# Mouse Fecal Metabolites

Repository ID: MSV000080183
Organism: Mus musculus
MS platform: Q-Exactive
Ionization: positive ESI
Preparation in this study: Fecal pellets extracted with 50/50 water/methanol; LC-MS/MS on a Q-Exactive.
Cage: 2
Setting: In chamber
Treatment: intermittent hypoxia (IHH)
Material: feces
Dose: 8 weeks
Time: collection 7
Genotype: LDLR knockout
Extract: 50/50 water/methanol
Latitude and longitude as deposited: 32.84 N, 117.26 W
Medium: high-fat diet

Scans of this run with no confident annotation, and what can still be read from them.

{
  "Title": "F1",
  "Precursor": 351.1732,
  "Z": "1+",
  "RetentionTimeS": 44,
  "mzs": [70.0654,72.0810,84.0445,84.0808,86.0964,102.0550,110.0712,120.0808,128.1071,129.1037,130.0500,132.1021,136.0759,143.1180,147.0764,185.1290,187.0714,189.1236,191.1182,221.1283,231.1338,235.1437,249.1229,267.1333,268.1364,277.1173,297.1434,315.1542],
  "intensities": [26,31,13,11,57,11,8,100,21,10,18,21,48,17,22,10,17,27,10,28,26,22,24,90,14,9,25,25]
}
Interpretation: Losses from the precursor: 2 H2O to 315.1542, 3 H2O to 297.1434. Ion C14H27N2O8+, likely [M+H]+ of C14H26N2O8; structure open.

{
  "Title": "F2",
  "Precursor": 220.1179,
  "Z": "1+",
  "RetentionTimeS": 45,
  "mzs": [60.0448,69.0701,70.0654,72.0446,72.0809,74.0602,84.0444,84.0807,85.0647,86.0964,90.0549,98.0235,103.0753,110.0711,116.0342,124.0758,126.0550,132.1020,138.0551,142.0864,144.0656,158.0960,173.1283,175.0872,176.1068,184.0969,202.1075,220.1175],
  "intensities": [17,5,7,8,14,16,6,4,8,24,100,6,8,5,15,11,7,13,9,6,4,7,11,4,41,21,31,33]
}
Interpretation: Losses from the precursor: H2O to 202.1075, 2 H2O to 184.0969, C6H10O4 to 74.0602. [M+H]+ of C9H17NO5, probably pantothenic acid, CC(C)(CO)C(O)C(=O)NCCC(=O)O.
Possible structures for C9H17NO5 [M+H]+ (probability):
  pantothenic acid, CC(C)(CO)C(O)C(=O)NCCC(=O)O (81%)
  CC(C)(CO)C(O)C(=O)OCCC(N)=O (4%)
  other (15%)

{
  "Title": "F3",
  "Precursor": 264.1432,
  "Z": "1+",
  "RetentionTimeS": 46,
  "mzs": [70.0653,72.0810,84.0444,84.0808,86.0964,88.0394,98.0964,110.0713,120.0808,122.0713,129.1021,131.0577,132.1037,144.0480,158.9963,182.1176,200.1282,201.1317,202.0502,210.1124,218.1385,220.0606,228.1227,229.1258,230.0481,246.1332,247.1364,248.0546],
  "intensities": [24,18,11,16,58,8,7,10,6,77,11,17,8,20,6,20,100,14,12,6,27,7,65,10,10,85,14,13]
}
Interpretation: Losses from the precursor: H2O to 246.1332, 2 H2O to 228.1227, CH2O2 to 218.1385, CH2O2 + H2O to 200.1282. Ion formula probably C11H22NO6+.

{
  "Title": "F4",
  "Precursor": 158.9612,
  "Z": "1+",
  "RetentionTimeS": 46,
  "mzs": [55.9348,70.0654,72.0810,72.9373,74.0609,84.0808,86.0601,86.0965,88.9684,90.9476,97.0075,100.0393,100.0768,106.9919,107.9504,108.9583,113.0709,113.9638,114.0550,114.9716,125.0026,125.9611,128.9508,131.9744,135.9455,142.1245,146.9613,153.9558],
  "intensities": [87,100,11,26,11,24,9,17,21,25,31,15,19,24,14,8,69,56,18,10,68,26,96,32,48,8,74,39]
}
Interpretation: Reads as iron adduct ion (FeC3H5NO3+). This scan alone may not settle the call.

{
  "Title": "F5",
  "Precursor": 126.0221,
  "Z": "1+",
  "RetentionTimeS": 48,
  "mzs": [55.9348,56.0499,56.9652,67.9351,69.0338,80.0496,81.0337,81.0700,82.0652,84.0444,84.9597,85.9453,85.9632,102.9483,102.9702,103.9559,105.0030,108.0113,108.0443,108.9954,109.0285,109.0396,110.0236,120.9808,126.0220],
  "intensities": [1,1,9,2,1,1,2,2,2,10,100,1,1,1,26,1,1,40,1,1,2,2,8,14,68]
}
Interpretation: Losses from the precursor: H2O to 108.0113. Ion formula C2H8NO3S+; adduct and structure open. Much of the strong signal is not assigned to this ion.

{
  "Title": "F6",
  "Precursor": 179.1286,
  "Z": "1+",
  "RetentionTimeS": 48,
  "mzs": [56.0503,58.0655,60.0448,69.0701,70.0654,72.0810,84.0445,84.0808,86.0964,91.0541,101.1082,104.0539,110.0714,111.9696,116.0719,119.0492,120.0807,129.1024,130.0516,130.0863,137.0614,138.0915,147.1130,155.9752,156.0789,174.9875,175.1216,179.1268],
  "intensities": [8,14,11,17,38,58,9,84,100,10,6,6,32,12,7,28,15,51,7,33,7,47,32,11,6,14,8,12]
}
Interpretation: By mass alone: 86.0964 C5H12N+, 84.0808 C5H10N+, 72.0810 C4H10N+. Often a marker: 86.0964 (leucine or isoleucine immonium), 84.0808 (lysine or pipecolate immonium); isomers are possible. Formula candidates: C9H15N4+ 0.20. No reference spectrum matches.

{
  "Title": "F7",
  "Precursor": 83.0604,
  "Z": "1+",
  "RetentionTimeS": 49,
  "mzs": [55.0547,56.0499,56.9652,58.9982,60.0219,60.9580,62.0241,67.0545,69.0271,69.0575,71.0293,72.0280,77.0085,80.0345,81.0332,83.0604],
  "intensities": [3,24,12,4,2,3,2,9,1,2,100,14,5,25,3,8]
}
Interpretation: Losses from the precursor: HCN to 56.0499. Ion formula C4H7N2+; adduct and structure open. May be an in-source fragment. Much of the strong signal is not assigned to this ion.

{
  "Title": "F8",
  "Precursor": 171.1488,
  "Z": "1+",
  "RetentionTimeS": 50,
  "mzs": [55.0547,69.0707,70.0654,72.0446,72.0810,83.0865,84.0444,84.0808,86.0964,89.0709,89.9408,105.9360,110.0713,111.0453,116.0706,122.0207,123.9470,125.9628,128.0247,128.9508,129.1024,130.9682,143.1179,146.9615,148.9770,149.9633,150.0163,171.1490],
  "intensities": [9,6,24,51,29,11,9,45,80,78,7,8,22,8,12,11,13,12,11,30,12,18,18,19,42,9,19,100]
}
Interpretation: Losses from the precursor: C2H4 to 143.1179, C3H6 to 129.1024. Ion formula probably C9H19N2O+.
Possible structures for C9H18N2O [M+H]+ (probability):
  3-Cyclohexyl-1,1-dimethylurea, CN(C)C(=O)NC1CCCCC1 (14%)
  other (86%)

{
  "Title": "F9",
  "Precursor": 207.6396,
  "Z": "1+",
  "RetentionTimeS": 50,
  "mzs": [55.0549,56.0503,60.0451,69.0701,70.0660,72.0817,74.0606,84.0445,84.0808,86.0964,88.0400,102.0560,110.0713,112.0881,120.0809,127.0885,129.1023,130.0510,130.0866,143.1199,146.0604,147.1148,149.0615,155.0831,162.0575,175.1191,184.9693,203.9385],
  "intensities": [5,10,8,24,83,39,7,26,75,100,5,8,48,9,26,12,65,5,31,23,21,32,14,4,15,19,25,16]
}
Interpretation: Formula: undetermined. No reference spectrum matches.

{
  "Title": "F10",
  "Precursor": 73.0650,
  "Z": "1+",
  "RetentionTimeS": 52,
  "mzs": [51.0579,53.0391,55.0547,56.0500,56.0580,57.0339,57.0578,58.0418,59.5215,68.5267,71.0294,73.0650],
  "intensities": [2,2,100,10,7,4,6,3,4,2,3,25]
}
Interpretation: Losses from the precursor: H2O to 55.0547. Ion C4H9O+, likely [M+H]+ of C4H8O; structure open. Likely class: Organooxygen compounds.
Possible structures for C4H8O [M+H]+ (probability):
  2-methylpropanal, CC(C)C=O (39%)
  Butanone, CCC(C)=O (11%)
  other (50%)

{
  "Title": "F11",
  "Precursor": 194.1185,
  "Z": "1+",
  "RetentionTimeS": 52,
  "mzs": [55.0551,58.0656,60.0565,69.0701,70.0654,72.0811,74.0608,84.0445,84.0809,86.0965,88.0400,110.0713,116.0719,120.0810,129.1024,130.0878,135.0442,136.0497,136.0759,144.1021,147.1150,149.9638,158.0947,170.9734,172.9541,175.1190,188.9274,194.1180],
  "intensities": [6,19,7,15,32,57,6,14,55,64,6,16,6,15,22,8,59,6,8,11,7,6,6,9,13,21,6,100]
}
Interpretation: Losses from the precursor: C3H9N to 135.0442. Main product ions: 135.0442 C8H7O2+, 86.0965 C5H12N+, 84.0809 C5H10N+, 72.0811 C4H10N+, 70.0654 C4H8N+, 58.0656 C3H8N+. Ion C11H16NO2+, likely [M+H]+ of C11H15NO2; structure open.

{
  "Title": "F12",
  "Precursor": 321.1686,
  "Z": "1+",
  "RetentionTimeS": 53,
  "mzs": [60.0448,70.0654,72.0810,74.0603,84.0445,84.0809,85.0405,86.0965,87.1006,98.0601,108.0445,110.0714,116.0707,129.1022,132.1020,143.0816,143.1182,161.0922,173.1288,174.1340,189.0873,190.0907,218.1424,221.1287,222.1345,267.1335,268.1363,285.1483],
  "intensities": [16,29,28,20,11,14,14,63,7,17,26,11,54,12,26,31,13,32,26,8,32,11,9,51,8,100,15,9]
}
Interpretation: By mass alone: 116.0707 C5H10NO2+, 86.0965 C5H12N+, 70.0654 C4H8N+. Often a marker: 86.0965 (leucine or isoleucine immonium), 70.0654 (proline immonium); isomers are possible. Formula: undetermined. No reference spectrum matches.

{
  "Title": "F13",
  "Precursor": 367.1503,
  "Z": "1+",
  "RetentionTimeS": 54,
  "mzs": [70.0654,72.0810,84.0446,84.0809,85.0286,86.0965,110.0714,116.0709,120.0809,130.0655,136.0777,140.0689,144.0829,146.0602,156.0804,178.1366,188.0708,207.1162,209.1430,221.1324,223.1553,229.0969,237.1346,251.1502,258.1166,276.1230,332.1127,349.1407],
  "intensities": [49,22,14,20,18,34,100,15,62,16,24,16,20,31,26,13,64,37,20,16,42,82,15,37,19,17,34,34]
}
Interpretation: Losses from the precursor: H2O to 349.1407, H2O + NH3 to 332.1127. Ion C17H23N2O7+, likely [M+H]+ of C17H22N2O7; structure open.
Possible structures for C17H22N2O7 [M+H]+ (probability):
  1-beta-D-Glucopyranosyl-L-tryptophan, NC(Cc1cn(C2OC(CO)C(O)C(O)C2O)c2ccccc12)C(=O)O (9%)
  Tryptophan 2-C-mannoside, NC(Cc1c(C2OC(CO)C(O)C(O)C2O)[nH]c2ccccc12)C(=O)O (6%)
  other (85%)

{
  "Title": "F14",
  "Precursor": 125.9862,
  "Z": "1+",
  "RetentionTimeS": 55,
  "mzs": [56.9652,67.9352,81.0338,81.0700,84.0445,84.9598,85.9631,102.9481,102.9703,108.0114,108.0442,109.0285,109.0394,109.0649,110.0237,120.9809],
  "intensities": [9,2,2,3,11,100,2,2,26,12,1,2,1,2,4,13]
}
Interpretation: Reads as calcium adduct ion (CaC3H4NO2+).

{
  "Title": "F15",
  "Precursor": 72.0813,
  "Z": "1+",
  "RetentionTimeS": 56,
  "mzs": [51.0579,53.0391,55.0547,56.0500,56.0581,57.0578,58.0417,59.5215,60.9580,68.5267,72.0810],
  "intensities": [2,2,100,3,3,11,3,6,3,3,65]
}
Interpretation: Losses from the precursor: NH3 to 55.0547. Ion formula probably C4H10N+.

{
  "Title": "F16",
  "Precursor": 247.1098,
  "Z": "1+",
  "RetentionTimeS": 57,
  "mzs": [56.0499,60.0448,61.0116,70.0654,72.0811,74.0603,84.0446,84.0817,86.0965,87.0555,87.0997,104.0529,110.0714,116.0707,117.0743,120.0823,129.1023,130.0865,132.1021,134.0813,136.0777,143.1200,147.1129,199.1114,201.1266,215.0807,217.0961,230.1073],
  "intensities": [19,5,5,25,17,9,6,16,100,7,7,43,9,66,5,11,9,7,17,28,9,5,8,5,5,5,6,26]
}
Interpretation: Peaks explained: 116.0707 C5H10NO2+, 104.0529 C4H10NS+, 86.0965 C5H12N+. Tentatively Methionylproline, CSCCC(N)C(=O)N1CCCC1C(=O)O or a related isomer (C10H18N2O3S, [M+H]+). Likely class: Carboxylic acids and derivatives.
Possible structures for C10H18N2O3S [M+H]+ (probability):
  Methionylproline, CSCCC(N)C(=O)N1CCCC1C(=O)O (70%)
  other (30%)

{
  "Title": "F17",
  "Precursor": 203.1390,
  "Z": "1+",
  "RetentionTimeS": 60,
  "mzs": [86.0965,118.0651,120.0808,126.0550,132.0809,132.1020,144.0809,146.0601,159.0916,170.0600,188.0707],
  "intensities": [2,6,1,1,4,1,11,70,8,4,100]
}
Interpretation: Ion formula probably C9H19N2O3+. Much of the strong signal is not assigned to this ion.

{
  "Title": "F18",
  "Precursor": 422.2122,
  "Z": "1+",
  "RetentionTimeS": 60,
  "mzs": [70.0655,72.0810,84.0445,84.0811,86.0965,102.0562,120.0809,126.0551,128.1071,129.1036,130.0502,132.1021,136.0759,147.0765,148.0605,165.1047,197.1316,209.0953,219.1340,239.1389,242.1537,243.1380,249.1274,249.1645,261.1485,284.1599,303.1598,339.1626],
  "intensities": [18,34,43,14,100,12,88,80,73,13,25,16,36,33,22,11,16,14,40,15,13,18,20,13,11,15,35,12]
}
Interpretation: Losses from the precursor: C8H13NO5 to 219.1340. Ion formula probably C17H32N3O9+. This ion alone may not settle the call.

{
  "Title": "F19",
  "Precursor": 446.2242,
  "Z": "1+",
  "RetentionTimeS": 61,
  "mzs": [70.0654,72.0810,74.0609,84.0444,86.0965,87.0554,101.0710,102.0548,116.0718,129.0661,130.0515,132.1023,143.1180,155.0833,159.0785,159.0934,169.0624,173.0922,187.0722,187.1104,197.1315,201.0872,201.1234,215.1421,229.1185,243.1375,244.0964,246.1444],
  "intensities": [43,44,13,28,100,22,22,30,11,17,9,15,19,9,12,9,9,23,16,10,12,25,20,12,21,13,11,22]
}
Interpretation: By mass alone: 86.0965 C5H12N+, 72.0810 C4H10N+, 70.0654 C4H8N+. Often a marker: 86.0965 (leucine or isoleucine immonium), 70.0654 (proline immonium); isomers are possible. Formula: undetermined. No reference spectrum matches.
